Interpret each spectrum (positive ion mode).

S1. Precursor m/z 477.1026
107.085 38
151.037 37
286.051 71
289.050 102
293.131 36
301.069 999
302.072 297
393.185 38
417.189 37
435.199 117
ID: [M+H]+ of C22H20O12; a weak lead is Diosmetin 7-glucuronide, COc1ccc(-c2cc(=O)c3c(O)cc(OC4OC(C(=O)O)C(O)C(O)C4O)cc3o2)cc1O or something close to it. A better scan would help confirm this. (p = 0.63). Retention 254 s.
Peaks: 301.069 C16H13O6+

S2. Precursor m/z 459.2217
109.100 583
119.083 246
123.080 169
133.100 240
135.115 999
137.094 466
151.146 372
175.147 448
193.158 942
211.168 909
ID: Ion C22H35O10+, likely [M+H]+ of C22H34O10; structure open. A better scan would help confirm this. (p = 0.80). Retention 262 s.
Peaks: 211.168 C13H23O2+; 193.158 C13H21O+; 175.147 C13H19+; 109.100 C8H13+
Possible structures for C22H34O10 [M+H]+ (probability): CC1=CC(=O)CC(C)(C)C1CCC(C)OC1OC(COC(=O)CC(=O)O)C(O)C(O)C1O 38%; something else 62%

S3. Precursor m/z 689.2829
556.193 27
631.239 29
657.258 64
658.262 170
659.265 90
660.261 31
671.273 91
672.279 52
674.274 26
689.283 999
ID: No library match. Formula candidates: C39H42N2NaO8+ (score 0.31, explains 97%). Mass differences fit H2O to 671.273, CH4O to 657.258. Retention 376 s.

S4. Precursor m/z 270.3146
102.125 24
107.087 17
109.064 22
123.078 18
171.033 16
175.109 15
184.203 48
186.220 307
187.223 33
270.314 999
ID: Best ion formula, uncertain: C18H40N+. A better scan would help confirm this. Retention 401 s.

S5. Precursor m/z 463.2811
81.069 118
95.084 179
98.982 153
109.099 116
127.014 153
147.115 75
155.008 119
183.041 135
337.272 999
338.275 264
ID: Ion C23H44O7P+, likely [M+H]+ of C23H43O7P; structure open. A better scan would help confirm this. (p = 0.84). Retention 450 s.
Peaks: 337.272 C21H37O3+; 183.041 C5H12O5P+
Possible structures for C23H43O7P [M+H]+ (probability): CCCCCC=CCC=CCCCCCCCC(=O)OCC(O)COP(=O)(O)OCC 40%; something else 60%

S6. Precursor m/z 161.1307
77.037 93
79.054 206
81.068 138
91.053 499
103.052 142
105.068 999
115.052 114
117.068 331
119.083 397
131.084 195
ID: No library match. No confident formula. Mass differences fit C3H6 to 119.083, C4H8 to 105.068. Fragments with one fitting formula: 79.054 C6H7+. Retention 474 s.

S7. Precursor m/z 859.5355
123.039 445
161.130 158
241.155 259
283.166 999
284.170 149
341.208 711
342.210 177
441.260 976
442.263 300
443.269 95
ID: Best ion formula, uncertain: C50H76NaO10+. (p = 0.80). Retention 476 s.
Peaks: 341.208 C20H30NaO3+; 283.166 C17H24NaO2+; 241.155 C15H22NaO+

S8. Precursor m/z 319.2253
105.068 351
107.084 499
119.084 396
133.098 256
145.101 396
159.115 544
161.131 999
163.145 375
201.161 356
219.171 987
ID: Best ion formula, uncertain: C20H31O3+. A better scan would help confirm this. Much of the strong signal is not assigned to this ion. Retention 477 s.

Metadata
Source given for the study: food metagenome
Acquired on: maXis
Sample: material: not entered; method: C18 reverse phase UHPLC, ESI positive, Bruker maXis impact HD
Data set: GFOP - Food - Beverage - Data set 1
Keywords: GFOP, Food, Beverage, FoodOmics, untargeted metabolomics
